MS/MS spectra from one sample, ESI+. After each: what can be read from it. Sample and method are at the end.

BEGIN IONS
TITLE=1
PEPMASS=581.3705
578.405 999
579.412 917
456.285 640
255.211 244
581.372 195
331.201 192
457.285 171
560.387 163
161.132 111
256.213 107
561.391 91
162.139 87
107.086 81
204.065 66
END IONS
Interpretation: Low-mass fragments fit 161.132 C12H17+, 107.086 C8H11+. Eluted at 182 s.

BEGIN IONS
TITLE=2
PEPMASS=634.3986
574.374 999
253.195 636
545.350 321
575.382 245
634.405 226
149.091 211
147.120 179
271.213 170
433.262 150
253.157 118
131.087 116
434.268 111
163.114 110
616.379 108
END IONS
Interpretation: Precursor loses C2H4O2 to 574.374. Low-mass fragments fit 149.091 C5H13N2O3+. Eluted at 153 s.

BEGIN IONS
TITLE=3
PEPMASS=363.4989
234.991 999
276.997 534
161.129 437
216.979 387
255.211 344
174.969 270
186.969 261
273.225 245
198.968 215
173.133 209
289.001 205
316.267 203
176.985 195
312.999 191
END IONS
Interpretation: Unknown. Eluted at 169 s.

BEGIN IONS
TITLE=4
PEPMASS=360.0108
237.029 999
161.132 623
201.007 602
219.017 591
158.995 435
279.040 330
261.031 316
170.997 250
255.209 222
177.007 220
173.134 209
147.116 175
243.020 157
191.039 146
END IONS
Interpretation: Likely metal adduct ion. Confidence 0.51. Eluted at 170 s.

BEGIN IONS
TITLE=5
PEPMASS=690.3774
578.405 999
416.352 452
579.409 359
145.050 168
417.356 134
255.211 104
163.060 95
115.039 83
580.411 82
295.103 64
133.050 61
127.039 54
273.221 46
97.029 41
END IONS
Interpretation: Low-mass fragments fit 127.039 C6H7O3+, 115.039 C5H7O3+. Candidate ion formulas, none certain: C30H62NO12P2+ (96% of fragment height). Eluted at 168 s.

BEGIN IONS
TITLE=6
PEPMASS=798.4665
738.442 999 C38H61N5NaO8+ loss of C2H4O2
798.455 621 precursor
739.444 414
255.212 240 C19H27+
149.097 168 C10H13O+
163.064 161
740.441 138
709.405 131
780.447 129
597.317 119
145.050 100
256.217 95
273.219 94
135.113 84 C5H15N2O2+
END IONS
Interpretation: Ion formula probably C40H65N5NaO10+. This scan alone may not settle the call. Confidence 0.78. Eluted at 175 s.

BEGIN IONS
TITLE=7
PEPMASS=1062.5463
1062.547 999 precursor
414.336 244 C27H44NO2+
396.326 199 C27H42NO+
253.196 113 C19H25+
163.062 109 C9H9NO2+•
145.049 109 C6H9O4+
576.387 94
415.338 76
397.324 60
325.115 48 C15H19NO7+•
577.388 47
254.202 40
144.139 39 C8H18NO+
177.058 36 C13H7N+•
END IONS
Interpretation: Ion formula probably C51H84NO22+. This scan alone may not settle the call. Confidence 0.80. Eluted at 155 s.

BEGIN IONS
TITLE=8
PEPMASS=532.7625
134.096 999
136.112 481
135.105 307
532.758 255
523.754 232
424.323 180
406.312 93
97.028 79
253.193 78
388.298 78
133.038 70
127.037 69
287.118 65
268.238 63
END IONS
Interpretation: Low-mass fragments fit 136.112 C9H14N+, 134.096 C9H12N+. Eluted at 139 s.

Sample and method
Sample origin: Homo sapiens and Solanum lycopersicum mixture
MS platform: maXis
Serum percent: 0
Material: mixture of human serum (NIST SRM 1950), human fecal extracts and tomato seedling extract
Extract: 70/30 methanol/water, SPE Oasis HLB
Study: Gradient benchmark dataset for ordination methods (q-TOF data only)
